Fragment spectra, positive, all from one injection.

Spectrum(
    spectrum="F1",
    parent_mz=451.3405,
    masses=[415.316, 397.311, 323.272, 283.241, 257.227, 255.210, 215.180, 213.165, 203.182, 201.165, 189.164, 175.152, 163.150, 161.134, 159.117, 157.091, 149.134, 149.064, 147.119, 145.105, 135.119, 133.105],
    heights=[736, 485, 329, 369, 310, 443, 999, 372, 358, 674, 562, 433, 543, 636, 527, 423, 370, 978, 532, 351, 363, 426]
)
Ion formula C27H47O5+; adduct and structure open. A better scan would help confirm this. Some main peaks are unassigned, so the spectrum may be mixed. tR 5.6 min.

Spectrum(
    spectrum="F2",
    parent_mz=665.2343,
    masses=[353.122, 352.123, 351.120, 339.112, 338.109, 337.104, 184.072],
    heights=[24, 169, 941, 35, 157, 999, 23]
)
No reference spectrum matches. Ranked ion formulas (unconfirmed): C37H38NaO10+ (score 0.10, explains 97%). tR 5.8 min.

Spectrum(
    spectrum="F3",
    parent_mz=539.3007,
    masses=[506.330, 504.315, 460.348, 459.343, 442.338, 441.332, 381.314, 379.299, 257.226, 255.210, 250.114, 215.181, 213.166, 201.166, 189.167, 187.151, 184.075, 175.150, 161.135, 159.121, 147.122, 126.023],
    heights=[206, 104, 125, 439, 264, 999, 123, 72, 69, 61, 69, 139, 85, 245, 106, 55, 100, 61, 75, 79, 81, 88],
    annotation=["", "", "", "C27H48NaO4+ loss of SO3", "", "C27H46NaO3+ loss of H2O4S", "", "", "C19H29+", "C19H27+", "", "C13H27S+", "C13H25S+", "C12H25S+", "C11H25S+", "C11H23S+", "", "C10H23S+", "C9H21S+", "C9H19S+", "", ""]
)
Ion C27H48NaO7S+, likely [M+Na]+ of C27H48O7S; structure open. Likely class: Steroids and steroid derivatives. (p = 0.88). tR 5.4 min.

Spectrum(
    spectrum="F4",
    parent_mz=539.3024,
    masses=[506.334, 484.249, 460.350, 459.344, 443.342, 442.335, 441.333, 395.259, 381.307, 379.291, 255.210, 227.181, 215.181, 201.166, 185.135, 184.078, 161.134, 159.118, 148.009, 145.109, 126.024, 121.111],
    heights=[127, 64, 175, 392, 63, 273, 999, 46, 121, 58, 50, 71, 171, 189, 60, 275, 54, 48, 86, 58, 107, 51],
    annotation=["", "", "", "C27H48NaO4+ loss of SO3", "", "", "C27H46NaO3+ loss of H2O4S", "", "", "", "C19H27+", "C14H27S+", "C13H27S+", "C12H25S+", "C11H21S+", "", "", "", "", "", "", ""]
)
Ion formula probably C27H48NaO7S+. A better scan would help confirm this. (p = 0.77). tR 5.5 min.

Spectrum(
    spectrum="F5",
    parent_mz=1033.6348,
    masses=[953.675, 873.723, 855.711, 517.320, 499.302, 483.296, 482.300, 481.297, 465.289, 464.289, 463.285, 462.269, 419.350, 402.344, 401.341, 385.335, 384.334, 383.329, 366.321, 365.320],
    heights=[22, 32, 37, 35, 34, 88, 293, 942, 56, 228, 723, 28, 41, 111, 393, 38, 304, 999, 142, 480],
    annotation=["", "", "", "", "", "", "", "", "", "", "", "", "C27H47O3+", "", "C27H45O2+", "", "", "C27H43O+", "", "C27H41+"]
)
Ion formula probably C54H97O14S2+. (p = 0.57). tR 5.3 min.

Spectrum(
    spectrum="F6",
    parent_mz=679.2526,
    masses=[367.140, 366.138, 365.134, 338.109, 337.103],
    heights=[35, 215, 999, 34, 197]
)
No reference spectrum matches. Ranked ion formulas (unconfirmed): C40H39O10+ (score 0.17, explains 100%). tR 6.3 min.

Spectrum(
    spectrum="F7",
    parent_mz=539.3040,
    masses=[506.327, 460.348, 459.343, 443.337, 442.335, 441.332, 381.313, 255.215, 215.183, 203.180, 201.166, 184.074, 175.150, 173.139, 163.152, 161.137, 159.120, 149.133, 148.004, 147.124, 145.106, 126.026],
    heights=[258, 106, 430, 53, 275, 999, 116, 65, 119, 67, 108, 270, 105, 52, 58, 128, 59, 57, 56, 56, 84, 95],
    annotation=["", "", "C27H48NaO4+ loss of SO3", "", "", "C27H46NaO3+ loss of H2O4S", "", "C16H31S+", "C13H27S+", "C15H23+", "C12H25S+", "C9H12O4+•", "C10H23S+", "", "", "C9H21S+", "C9H19S+", "C11H17+", "", "", "", ""]
)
Ion C27H48NaO7S+, likely [M+Na]+ of C27H48O7S; structure open. Likely class: Steroids and steroid derivatives. (p = 0.90). tR 5.5 min.

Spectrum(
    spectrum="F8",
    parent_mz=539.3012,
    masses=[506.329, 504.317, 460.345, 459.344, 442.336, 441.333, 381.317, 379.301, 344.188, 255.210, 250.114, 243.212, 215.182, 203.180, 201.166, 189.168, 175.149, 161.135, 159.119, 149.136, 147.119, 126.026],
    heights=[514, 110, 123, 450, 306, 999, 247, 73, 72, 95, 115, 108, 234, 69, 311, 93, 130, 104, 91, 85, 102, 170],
    annotation=["", "", "", "C27H48NaO4+ loss of SO3", "", "C27H46NaO3+ loss of H2O4S", "", "", "", "C19H27+", "", "", "C13H27S+", "C15H23+", "C12H25S+", "C11H25S+", "C13H19+", "C9H21S+", "", "", "C8H19S+", ""]
)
Ion C27H48NaO7S+, likely [M+Na]+ of C27H48O7S; structure open. Likely class: Steroids and steroid derivatives. (p = 0.89). tR 5.4 min.

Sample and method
Source given for the study: animalia
Mass spectrometer: maXis
Preparation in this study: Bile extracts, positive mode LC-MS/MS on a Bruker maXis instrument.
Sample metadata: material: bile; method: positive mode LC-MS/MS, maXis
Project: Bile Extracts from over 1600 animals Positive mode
Keywords: Bile Acids, Animals, Bile Salts
MassIVE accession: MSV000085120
